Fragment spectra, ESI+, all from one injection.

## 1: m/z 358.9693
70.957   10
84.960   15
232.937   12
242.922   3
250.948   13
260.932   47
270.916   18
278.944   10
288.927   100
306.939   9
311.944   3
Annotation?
Likely inorganic or metal-containing ion. Estimated probability 0.80. RT = 0.9 min

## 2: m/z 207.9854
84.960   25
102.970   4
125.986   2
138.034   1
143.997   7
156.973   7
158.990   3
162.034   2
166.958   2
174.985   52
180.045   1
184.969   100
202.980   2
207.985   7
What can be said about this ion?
Likely inorganic or metal-containing ion. Estimated probability 0.80. RT = 0.9 min

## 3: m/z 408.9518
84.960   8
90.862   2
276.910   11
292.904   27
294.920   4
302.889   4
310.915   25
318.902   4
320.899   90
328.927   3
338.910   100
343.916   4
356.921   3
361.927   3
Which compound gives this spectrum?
Likely inorganic or metal-containing ion. Estimated probability 0.80. RT = 0.9 min

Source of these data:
Instrument: Q Exactive Plus
Preparation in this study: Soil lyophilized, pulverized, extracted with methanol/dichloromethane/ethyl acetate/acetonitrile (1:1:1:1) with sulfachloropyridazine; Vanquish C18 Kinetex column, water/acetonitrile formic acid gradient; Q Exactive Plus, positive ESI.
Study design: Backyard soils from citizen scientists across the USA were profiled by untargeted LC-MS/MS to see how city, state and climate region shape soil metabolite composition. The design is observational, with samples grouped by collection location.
State: OK
Setting: city: Norman
Material: backyard soil
Method: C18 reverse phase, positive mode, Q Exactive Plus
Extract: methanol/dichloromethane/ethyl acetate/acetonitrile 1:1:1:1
Title: Universtiy of Oklahoma USA soils 2019
